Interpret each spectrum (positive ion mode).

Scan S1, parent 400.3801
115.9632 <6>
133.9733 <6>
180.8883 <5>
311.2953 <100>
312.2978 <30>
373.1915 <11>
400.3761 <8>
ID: Best ion formula, uncertain: C24H50NO3+. A better scan would help confirm this. RT 454 s.
Assigned peaks: 400.3761: C24H50NO3+ precursor; 311.2953: C20H39O2+

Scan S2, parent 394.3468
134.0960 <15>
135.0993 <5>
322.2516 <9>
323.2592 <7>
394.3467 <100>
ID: Likely DODPA, CC(C)(C)CC(C)(C)c1ccc(Nc2ccc(C(C)(C)CC(C)(C)C)cc2)cc1 (C28H43N, [M+H]+). RT 594 s.

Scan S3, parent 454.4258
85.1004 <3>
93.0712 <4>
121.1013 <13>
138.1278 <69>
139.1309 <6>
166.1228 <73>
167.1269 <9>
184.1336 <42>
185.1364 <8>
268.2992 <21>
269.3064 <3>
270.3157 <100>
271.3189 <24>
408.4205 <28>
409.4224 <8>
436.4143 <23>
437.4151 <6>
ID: Tentatively 10-(octadecylamino)-10-oxodecanoic acid, CCCCCCCCCCCCCCCCCCNC(=O)CCCCCCCCC(=O)O or a related isomer (C28H55NO3, [M+H]+). Class: Fatty Acyls. RT 551 s.
Assigned peaks: 436.4143: C28H54NO2+; 408.4205: C27H54NO+; 270.3157: C18H40N+; 268.2992: C18H38N+; 184.1336: C10H18NO2+; 166.1228: C10H16NO+; 138.1278: C9H16N+; 121.1013: C9H13+
Ranked candidates for C28H55NO3 [M+H]+: 10-(octadecylamino)-10-oxodecanoic acid, CCCCCCCCCCCCCCCCCCNC(=O)CCCCCCCCC(=O)O (0.69); none of these (0.31)

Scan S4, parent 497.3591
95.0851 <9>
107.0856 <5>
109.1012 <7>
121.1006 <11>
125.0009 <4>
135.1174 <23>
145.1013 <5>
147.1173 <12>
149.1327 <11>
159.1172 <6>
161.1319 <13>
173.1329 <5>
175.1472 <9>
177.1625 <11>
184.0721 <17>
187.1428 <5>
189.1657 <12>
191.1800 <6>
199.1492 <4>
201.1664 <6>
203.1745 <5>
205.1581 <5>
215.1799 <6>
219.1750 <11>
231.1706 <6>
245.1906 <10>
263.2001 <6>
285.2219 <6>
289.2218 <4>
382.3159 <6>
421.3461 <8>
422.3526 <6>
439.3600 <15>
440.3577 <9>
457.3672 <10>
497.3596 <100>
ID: Low-mass fragments fit 173.1329 C13H17+, 159.1172 C12H15+, 149.1327 C11H17+, 147.1173 C11H15+, 145.1013 C11H13+, 135.1174 C10H15+, 109.1012 C8H13+, 107.0856 C8H11+, 95.0851 C7H11+. RT 384 s.

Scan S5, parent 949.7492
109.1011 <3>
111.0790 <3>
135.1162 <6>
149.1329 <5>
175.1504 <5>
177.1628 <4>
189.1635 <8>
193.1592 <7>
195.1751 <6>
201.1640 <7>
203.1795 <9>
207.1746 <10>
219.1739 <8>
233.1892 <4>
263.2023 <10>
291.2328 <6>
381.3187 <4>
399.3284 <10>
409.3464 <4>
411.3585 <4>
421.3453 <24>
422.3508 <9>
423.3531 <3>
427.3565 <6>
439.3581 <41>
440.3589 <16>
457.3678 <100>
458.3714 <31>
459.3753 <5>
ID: Best ion formula, uncertain: C60H101O8+. RT 386 s.
Assigned peaks: 457.3678: C30H49O3+; 439.3581: C30H47O2+; 427.3565: C29H47O2+; 421.3453: C30H45O+; 291.2328: C19H31O2+; 233.1892: C16H25O+; 219.1739: C15H23O+; 207.1746: C14H23O+; 203.1795: C15H23+; 201.1640: C15H21+; 195.1751: C13H23O+; 193.1592: C13H21O+; 189.1635: C14H21+; 149.1329: C11H17+; 135.1162: C10H15+

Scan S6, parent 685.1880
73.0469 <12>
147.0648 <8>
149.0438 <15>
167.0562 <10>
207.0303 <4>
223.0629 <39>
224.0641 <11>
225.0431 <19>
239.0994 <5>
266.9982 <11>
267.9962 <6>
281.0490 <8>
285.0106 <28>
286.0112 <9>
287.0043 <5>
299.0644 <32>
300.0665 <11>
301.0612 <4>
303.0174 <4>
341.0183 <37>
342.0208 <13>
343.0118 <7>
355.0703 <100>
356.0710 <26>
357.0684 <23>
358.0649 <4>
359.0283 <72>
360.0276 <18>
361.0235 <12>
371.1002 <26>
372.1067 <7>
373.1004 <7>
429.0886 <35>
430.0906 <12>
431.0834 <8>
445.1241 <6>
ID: Likely siloxane background ion. RT 568 s.

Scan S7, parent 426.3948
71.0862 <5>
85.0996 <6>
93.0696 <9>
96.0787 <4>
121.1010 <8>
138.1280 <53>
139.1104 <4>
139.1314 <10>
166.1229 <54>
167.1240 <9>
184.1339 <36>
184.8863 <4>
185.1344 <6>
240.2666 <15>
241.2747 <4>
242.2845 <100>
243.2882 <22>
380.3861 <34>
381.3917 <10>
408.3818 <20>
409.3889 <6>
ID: Ranked ion formulas (unconfirmed): C26H52NO3+ (48% of fragment height). The first would be C26H51NO3 as [M+H]+. If C26H52NO3+: fragments: 242.2845 C16H36N+, 184.1339 C10H18NO2+, 166.1229 C10H16NO+, 138.1280 C9H16N+, 121.1010 C9H13+, 93.0696 C7H9+, 71.0862 C5H11+. RT 520 s.

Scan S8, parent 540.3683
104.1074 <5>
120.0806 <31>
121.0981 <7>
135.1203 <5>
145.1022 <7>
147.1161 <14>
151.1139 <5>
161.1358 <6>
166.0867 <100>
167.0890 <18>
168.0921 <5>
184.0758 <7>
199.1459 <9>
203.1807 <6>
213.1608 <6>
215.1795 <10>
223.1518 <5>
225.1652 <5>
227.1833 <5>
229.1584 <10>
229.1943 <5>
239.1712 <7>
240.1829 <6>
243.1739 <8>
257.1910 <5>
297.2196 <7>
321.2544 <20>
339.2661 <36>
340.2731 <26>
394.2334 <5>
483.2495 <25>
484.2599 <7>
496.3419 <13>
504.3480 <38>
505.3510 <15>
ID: Likely Phe-DCA, CC(CCC(=O)NC(Cc1ccccc1)C(=O)O)C1CCC2C3CCC4CC(O)CCC4(C)C3CC(O)C12C or a close isomer (C33H49NO5, [M+H]+). Class: Steroids and steroid derivatives. A better scan would help confirm this. RT 378 s.
Assigned peaks: 504.3480: C33H46NO3+; 496.3419: C31H46NO4+; 257.1910: C18H25O+; 243.1739: C17H23O+; 229.1943: C17H25+; 229.1584: C16H21O+; 215.1795: C16H23+; 184.0758: C12H10NO+; 166.0867: C9H12NO2+; 147.1161: C11H15+; 145.1022: C11H13+; 120.0806: C8H10N+; 104.1074: C5H14NO+
Ranked candidates for C33H49NO5 [M+H]+: Phe-DCA, CC(CCC(=O)NC(Cc1ccccc1)C(=O)O)C1CCC2C3CCC4CC(O)CCC4(C)C3CC(O)C12C (0.33); Phenylalanine conjugated chenodeoxycholic acid, CC(CCC(=O)NC(Cc1ccccc1)C(=O)O)C1CCC2C3C(O)CC4CC(O)CCC4(C)C3CCC12C (0.08); none of these (0.59)

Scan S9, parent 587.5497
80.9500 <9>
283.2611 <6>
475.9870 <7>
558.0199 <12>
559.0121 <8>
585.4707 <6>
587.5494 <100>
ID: The ion is C36H72N2NaO2+. Another ion of the same compound would help confirm this. RT 579 s.

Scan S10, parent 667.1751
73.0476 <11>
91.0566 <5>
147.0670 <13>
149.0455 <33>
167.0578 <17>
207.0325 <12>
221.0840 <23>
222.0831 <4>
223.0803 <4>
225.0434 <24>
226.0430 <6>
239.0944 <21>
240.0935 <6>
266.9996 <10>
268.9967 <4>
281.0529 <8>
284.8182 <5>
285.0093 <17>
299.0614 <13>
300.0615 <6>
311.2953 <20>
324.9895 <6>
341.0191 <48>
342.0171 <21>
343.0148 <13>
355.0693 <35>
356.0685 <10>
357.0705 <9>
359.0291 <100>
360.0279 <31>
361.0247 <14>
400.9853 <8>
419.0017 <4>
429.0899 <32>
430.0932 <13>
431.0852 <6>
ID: Likely siloxane background ion. RT 568 s.

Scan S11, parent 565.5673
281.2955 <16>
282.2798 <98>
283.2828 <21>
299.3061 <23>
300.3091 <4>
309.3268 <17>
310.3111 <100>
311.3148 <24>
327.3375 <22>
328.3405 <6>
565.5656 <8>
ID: Likely N-[2-(hexadecanoylamino)ethyl]octadecanamide, CCCCCCCCCCCCCCCCCC(=O)NCCNC(=O)CCCCCCCCCCCCCCC or a close isomer (C36H72N2O2, [M+H]+). Class: Fatty Acyls. RT 589 s.
Assigned peaks: 565.5656: C36H73N2O2+ precursor; 327.3375: C20H43N2O+; 310.3111: C20H40NO+; 309.3268: C20H41N2+; 299.3061: C18H39N2O+; 282.2798: C18H36NO+; 281.2955: C18H37N2+
Ranked candidates for C36H72N2O2 [M+H]+: N-[2-(hexadecanoylamino)ethyl]octadecanamide, CCCCCCCCCCCCCCCCCC(=O)NCCNC(=O)CCCCCCCCCCCCCCC (0.73); none of these (0.27)

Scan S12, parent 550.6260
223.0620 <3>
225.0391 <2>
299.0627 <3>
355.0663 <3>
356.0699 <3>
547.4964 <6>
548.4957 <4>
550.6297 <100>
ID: Likely siloxane background ion. RT 523 s.

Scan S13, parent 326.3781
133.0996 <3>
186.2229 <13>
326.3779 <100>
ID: The ion is C22H48N+. A better scan would help confirm this. RT 437 s.

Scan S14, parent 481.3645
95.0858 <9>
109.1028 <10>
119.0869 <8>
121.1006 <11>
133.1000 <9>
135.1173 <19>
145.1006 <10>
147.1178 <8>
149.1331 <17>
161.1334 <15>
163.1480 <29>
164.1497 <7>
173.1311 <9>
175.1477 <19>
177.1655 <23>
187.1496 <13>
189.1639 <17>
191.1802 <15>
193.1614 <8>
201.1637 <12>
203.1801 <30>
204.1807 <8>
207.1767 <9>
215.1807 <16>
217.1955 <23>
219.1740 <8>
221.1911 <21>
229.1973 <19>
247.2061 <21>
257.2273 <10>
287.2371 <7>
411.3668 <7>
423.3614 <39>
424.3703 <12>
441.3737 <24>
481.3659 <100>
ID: Ion C30H50NaO3+, likely [M+Na]+ of C30H50O3; structure open. RT 437 s.
Assigned peaks: 481.3659: C30H50NaO3+ precursor; 441.3737: C30H49O2+; 424.3703: C30H48O+•; 287.2371: C20H31O+; 257.2273: C19H29+; 247.2061: C17H27O+; 221.1911: C15H25O+; 219.1740: C15H23O+; 217.1955: C16H25+; 203.1801: C15H23+; 201.1637: C15H21+; 191.1802: C14H23+; 189.1639: C14H21+; 175.1477: C13H19+; 163.1480: C12H19+; 161.1334: C12H17+; 149.1331: C11H17+; 147.1178: C11H15+; 145.1006: C11H13+; 135.1173: C10H15+; 121.1006: C9H13+; 95.0858: C7H11+

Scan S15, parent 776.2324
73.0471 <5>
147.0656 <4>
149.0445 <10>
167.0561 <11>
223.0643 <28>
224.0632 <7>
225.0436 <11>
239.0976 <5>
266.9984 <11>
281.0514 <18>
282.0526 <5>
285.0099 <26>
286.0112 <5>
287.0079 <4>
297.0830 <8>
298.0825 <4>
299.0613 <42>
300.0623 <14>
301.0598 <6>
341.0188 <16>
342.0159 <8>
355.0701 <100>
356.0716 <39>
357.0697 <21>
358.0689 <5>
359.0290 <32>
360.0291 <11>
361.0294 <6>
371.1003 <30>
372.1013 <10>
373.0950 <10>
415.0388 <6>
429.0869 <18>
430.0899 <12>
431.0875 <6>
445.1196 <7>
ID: Low-mass fragments fit 167.0561 C6H7N4O2+, 149.0445 C5H9O5+. RT 597 s.

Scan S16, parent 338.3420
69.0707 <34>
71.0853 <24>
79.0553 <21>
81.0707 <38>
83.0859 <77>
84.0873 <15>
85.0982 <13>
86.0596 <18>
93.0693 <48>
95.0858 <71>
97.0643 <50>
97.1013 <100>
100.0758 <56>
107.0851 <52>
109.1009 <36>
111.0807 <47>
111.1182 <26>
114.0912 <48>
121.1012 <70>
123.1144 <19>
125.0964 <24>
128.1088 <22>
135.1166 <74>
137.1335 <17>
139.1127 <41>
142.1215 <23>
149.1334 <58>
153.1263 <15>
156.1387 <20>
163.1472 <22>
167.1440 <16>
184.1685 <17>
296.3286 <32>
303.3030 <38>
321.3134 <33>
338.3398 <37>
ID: Ion C22H44NO+, likely [M+H]+ of C22H43NO; structure open. Class: Fatty Acyls. RT 553 s.
Assigned peaks: 338.3398: C22H44NO+ precursor; 167.1440: C11H19O+; 156.1387: C9H18NO+; 149.1334: C11H17+; 139.1127: C9H15O+; 137.1335: C10H17+; 135.1166: C10H15+; 125.0964: C8H13O+; 121.1012: C9H13+; 114.0912: C6H12NO+; 111.0807: C7H11O+; 109.1009: C8H13+; 107.0851: C8H11+; 100.0758: C5H10NO+; 97.1013: C7H13+; 97.0643: C6H9O+; 95.0858: C7H11+; 93.0693: C7H9+; 86.0596: C4H8NO+; 83.0859: C6H11+; 81.0707: C6H9+; 71.0853: C5H11+; 69.0707: C5H9+

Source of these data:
Organism: Acinonyx jubatus
MS platform: maXis
Preparation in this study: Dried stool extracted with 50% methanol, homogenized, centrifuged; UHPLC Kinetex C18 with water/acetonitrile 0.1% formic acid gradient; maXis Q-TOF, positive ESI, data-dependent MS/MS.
Run details: material: feces; health: unhealthy (liver necrosis syndrome or other condition)
Study: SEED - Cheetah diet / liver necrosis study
